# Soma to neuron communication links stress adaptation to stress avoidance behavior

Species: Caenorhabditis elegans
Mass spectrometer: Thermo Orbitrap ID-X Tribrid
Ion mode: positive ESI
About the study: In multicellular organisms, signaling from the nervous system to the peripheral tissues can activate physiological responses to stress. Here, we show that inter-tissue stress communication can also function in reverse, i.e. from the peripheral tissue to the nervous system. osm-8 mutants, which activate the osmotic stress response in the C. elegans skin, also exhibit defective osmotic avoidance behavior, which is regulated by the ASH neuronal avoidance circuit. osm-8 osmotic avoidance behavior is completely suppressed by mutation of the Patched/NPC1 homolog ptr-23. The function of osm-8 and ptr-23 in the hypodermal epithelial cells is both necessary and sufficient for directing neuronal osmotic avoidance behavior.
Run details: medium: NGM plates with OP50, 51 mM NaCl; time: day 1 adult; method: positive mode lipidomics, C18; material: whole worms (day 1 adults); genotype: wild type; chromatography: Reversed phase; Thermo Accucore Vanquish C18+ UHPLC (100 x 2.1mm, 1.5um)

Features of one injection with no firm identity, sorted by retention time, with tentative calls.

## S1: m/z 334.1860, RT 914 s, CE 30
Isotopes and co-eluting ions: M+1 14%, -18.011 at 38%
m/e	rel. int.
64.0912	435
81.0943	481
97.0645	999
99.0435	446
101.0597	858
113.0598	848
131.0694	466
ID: Ion C15H28NO7+, likely [M+NH4]+ of C15H24O7; structure open.
Peaks: 131.0694 = C6H11O3+ | 113.0598 = C6H9O2+ | 101.0597 = C5H9O2+ | 99.0435 = C5H7O2+ | 97.0645 = C6H9O+

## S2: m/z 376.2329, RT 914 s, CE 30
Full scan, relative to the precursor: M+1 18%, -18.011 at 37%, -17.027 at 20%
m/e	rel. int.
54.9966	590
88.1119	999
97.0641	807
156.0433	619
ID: Ion formula probably C18H34NO7+. A better scan would help confirm this.
Peaks: 156.0433 = C10H6NO+ | 97.0641 = C6H9O+ | 88.1119 = C5H14N+

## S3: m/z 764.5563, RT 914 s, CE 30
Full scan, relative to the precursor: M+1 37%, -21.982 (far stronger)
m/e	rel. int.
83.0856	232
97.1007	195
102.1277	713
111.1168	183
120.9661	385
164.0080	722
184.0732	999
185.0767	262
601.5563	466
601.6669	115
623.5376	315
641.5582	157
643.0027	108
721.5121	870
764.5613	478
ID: Mass differences fit C2H8NO4P to 623.5376. Fragments with one fitting formula: 111.1168 C8H15+, 102.1277 C6H16N+, 97.1007 C7H13+, 83.0856 C6H11+. No formula scored well. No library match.

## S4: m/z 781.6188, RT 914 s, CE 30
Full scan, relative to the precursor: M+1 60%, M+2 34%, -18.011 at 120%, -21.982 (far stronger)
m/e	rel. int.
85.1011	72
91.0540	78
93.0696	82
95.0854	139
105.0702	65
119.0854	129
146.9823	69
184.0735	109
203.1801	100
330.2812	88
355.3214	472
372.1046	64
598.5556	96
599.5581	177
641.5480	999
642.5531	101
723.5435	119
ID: Ion formula probably C43H87N2NaO6P+. A better scan would help confirm this.

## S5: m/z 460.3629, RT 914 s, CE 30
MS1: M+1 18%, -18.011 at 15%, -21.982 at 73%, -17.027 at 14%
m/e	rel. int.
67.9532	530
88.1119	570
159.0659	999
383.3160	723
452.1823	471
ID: Ion formula probably C25H50NO6+.

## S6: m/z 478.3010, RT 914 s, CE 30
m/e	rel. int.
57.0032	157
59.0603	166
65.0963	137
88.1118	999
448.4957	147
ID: Fragments with one fitting formula: 88.1118 C5H14N+, 59.0603 C2H7N2+. No formula scored well. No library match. The spectrum may be mixed.

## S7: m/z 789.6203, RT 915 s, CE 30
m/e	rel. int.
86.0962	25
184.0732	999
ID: [M+H]+ of PC 36:1, C44H86NO8P. What was isolated is the M+1 isotope of that ion. The spectrum may be mixed.

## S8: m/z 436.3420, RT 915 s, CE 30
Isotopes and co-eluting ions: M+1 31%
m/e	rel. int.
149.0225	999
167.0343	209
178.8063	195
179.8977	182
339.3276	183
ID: Ion formula probably C26H46NO4+.
Possible structures for C26H42O4 [M+NH4]+ (probability): Dinonyl phthalate, CCCCCCCCCOC(=O)c1ccccc1C(=O)OCCCCCCCCC (14%) | 2-octadecoxycarbonylbenzoic acid, CCCCCCCCCCCCCCCCCCOC(=O)c1ccccc1C(=O)O (5%) | bis(2-ethylheptyl) benzene-1,2-dicarboxylate, CCCCCC(CC)COC(=O)c1ccccc1C(=O)OCC(CC)CCCCC (5%) | Octyl decyl phthalate, CCCCCCCCCCOC(=O)c1ccccc1C(=O)OCCCCCCCC (4%) | not listed (72%)
Peaks: 167.0343 = C8H7O4+ | 149.0225 = C8H5O3+

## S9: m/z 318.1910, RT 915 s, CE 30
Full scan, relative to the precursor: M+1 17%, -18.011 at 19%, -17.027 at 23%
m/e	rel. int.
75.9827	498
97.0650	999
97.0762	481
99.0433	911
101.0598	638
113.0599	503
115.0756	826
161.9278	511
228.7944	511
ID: Ion formula probably C15H28NO6+.
Peaks: 115.0756 = C6H11O2+ | 113.0599 = C6H9O2+ | 101.0598 = C5H9O2+ | 99.0433 = C5H7O2+ | 97.0650 = C6H9O+

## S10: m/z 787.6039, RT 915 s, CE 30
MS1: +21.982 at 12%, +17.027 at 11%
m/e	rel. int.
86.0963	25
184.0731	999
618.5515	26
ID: Ion formula C44H85NO8P+; adduct and structure open. What was isolated is the M+1 isotope of that ion.

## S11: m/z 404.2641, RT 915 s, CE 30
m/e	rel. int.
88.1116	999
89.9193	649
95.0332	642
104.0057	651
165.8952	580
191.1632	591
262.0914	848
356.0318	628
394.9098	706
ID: Ion formula probably C20H38NO7+. Another ion of the same compound would help confirm this. Some main peaks are unassigned, so the spectrum may be mixed. The spectrum may be mixed.

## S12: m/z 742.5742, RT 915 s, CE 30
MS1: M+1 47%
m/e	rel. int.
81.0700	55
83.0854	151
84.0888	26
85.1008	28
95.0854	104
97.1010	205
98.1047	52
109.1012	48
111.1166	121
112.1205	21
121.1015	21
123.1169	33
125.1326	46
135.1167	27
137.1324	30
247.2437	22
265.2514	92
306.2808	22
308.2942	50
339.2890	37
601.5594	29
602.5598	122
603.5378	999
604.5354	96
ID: Ion formula probably C42H81NO7P+.

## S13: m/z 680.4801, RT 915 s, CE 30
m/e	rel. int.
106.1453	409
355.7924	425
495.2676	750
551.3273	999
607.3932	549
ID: Ion formula probably C42H67NO4P+. A better scan would help confirm this. The spectrum may be mixed.

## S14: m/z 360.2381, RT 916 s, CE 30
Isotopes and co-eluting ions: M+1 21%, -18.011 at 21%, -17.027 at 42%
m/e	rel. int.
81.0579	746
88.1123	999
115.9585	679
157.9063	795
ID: Ion formula probably C18H34NO6+. Another ion of the same compound would help confirm this.
Peaks: 88.1123 = C5H14N+

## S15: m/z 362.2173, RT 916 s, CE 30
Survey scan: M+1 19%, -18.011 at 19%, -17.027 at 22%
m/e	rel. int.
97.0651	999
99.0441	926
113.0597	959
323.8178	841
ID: Ion formula probably C17H32NO7+.
Possible structures for C17H28O7 [M+NH4]+ (probability): [6-oxo-6-(2-prop-2-enoyloxyethoxy)hexyl] 6-hydroxyhexanoate, C=CC(=O)OCCOC(=O)CCCCCOC(=O)CCCCCO (18%) | not listed (82%)
Peaks: 113.0597 = C6H9O2+ | 99.0441 = C5H7O2+ | 97.0651 = C6H9O+

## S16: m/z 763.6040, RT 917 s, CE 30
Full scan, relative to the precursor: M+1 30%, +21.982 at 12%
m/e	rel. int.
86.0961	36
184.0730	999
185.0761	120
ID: Probably PC 34:0, C42H84NO8P, as [M+H]+. What was isolated is the M+1 isotope of that ion.

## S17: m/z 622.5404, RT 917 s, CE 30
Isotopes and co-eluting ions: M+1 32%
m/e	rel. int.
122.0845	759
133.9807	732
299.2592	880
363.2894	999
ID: Ion formula probably C38H72NO5+.
Peaks: 363.2894 = C23H39O3+ | 299.2592 = C21H33N+•

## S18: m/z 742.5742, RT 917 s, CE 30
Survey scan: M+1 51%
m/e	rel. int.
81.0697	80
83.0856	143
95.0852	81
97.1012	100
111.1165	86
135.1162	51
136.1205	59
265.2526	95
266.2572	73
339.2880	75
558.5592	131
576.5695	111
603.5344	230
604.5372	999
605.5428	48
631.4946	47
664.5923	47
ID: Ion formula probably C42H81NO7P+.

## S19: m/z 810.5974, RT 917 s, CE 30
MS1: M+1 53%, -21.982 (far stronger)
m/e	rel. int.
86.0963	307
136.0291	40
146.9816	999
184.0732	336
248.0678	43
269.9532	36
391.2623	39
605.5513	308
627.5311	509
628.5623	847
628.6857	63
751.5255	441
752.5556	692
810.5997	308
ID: Ion formula C44H86NNaO8P+; adduct and structure open. A better scan would help confirm this.
Peaks: 810.5997 = precursor | 751.5255 = C41H77NaO8P+ (loss of C3H9N) | 628.5623 = C39H75NNaO3+ | 627.5311 = C39H72NaO4+ | 605.5513 = C42H71NO+• | 146.9816 = C2H5NaO4P+ | 86.0963 = C5H12N+
